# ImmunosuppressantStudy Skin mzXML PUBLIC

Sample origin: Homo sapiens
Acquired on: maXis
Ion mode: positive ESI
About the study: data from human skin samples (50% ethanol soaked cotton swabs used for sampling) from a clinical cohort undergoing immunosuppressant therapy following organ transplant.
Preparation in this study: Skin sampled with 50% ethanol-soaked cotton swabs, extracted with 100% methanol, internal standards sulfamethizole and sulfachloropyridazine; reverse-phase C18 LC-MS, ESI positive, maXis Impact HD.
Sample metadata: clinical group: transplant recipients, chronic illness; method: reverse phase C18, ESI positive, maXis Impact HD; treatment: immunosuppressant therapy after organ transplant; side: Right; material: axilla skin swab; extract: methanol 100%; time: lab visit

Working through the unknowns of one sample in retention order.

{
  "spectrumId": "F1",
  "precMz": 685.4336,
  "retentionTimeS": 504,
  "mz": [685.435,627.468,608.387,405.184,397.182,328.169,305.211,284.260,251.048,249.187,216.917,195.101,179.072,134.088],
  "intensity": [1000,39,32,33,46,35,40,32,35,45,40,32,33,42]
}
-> Tentative composition C42H63NaO4P+. Another ion of the same compound would help confirm this.

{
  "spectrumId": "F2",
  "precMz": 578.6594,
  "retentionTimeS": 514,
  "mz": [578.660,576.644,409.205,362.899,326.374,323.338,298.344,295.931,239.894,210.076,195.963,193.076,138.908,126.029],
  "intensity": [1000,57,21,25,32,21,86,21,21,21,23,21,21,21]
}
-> Composition C40H84N+; not identified further.

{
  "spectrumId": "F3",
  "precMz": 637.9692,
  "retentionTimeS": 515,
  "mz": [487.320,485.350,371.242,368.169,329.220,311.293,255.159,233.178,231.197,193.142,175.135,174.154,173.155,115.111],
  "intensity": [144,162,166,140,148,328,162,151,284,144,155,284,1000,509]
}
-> No confident match or formula.

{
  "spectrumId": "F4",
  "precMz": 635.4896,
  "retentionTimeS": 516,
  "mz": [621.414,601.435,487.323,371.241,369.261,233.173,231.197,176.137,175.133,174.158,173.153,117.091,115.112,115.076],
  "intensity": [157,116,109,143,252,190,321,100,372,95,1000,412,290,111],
  "annotation": ["","","","","","","C13H27O3+","","","","","C6H13O2+","C7H15O+","C6H11O2+"]
}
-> Tentative composition C38H67O7+. A better scan would help confirm this. Estimated probability 0.79.

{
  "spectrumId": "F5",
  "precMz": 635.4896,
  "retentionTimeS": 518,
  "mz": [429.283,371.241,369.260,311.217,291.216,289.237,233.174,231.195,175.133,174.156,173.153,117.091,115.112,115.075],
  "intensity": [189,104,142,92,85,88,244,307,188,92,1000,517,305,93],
  "annotation": ["","","","","C15H31O5+","C16H33O4+","","C13H27O3+","","","","C6H13O2+","C7H15O+","C6H11O2+"]
}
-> Tentative composition C38H67O7+. A better scan would help confirm this. Estimated probability 0.80.

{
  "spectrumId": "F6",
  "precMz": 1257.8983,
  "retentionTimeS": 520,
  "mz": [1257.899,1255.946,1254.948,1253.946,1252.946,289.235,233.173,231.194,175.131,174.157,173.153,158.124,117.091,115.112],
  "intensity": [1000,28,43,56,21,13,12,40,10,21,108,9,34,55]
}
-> No annotation.

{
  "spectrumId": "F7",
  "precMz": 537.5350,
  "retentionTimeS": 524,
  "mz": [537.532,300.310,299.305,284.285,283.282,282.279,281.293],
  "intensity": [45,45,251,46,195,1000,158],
  "annotation": ["C34H69N2O2+ precursor","","C18H39N2O+","","","C18H36NO+",""]
}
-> Tentative composition C34H69N2O2+. A better scan would help confirm this. Estimated probability 0.72.
Possible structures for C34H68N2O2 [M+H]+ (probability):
N-[2-(hexadecanoylamino)ethyl]hexadecanamide, CCCCCCCCCCCCCCCC(=O)NCCNC(=O)CCCCCCCCCCCCCCC 25%
2-hexyl-N-[2-(2-hexyldecanoylamino)ethyl]decanamide, CCCCCCCCC(CCCCCC)C(=O)NCCNC(=O)C(CCCCCC)CCCCCCCC 3%
something else 72%

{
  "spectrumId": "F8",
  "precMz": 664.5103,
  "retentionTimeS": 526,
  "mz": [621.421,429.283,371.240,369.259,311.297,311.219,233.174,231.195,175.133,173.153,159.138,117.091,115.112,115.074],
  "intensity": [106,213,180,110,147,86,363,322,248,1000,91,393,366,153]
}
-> Low-mass fragments fit 159.138 C9H19O2+, 115.112 C7H15O+.

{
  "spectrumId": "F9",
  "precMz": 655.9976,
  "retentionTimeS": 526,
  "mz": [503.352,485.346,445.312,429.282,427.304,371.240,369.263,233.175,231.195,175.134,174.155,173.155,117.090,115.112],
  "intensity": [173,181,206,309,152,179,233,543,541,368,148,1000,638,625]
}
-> Low-mass fragments fit 115.112 C7H15O+.

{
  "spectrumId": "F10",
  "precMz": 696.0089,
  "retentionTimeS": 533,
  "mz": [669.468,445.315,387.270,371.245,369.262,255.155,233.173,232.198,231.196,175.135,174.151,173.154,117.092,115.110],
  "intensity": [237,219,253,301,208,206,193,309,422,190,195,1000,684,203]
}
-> Low-mass fragments fit 117.092 C6H13O2+.

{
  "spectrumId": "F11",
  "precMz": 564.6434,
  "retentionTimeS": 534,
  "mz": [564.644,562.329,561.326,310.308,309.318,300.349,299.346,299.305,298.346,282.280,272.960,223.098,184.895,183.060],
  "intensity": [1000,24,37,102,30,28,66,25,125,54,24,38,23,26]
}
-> Tentative composition C39H82N+.

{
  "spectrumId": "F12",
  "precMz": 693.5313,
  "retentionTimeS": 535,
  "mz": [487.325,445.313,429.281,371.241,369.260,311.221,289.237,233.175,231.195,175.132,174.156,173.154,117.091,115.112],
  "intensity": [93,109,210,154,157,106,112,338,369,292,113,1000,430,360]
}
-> Low-mass fragments fit 115.112 C7H15O+.

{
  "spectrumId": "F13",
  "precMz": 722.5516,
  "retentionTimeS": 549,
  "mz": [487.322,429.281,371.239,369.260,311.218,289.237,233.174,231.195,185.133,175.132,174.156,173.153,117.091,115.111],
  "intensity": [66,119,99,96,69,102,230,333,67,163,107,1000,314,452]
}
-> Tentative formulas, best first: C37H76N3O10+ 0.10.

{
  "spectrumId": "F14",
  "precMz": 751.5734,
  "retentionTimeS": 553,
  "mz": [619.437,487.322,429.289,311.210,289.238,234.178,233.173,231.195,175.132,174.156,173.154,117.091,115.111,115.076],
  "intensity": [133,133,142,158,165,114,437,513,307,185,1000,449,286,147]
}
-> Low-mass fragments fit 115.076 C6H11O2+.

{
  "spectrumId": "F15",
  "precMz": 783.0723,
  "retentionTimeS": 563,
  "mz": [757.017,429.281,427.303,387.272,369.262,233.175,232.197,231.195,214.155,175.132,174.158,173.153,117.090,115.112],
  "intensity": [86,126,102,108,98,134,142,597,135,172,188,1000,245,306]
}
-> Low-mass fragments fit 115.112 C7H15O+.

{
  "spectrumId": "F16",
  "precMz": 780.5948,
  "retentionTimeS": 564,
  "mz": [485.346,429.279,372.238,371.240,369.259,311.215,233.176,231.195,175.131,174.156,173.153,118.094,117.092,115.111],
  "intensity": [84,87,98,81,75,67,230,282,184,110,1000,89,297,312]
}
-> Low-mass fragments fit 117.092 C6H13O2+.

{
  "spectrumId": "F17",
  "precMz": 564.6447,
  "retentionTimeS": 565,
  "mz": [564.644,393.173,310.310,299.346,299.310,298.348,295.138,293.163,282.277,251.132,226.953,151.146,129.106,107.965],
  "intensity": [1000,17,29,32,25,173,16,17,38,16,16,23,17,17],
  "annotation": ["C39H82N+ precursor","","","","","C20H44N+","","","","","","","",""]
}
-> Tentative composition C39H82N+. Likely class: Organonitrogen compounds. Estimated probability 0.84.

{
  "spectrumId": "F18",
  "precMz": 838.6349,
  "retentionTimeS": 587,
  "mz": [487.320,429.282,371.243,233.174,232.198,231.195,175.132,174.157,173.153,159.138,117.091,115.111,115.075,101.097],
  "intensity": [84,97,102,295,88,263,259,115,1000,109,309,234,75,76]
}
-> Low-mass fragments fit 101.097 C6H13O+.

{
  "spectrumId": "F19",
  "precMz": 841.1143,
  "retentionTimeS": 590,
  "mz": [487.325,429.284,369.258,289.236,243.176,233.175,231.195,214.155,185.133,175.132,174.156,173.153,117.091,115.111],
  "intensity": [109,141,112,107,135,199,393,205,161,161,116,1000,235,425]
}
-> Not annotated.

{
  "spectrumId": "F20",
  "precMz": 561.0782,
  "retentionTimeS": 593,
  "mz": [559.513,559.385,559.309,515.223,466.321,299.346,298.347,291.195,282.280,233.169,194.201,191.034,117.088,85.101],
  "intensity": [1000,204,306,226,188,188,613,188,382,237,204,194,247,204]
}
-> Low-mass fragments fit 85.101 C6H13+.

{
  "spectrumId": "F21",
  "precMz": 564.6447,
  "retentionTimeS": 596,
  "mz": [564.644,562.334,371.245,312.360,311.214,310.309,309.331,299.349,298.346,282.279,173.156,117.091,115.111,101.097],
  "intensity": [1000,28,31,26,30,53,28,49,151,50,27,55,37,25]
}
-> Tentative composition C39H82N+.

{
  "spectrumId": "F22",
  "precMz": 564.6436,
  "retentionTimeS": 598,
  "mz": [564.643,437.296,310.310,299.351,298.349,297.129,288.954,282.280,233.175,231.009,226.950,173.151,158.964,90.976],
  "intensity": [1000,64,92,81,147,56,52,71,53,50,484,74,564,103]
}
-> Tentative composition C39H82N+. Much of the strong signal is not assigned to this ion.
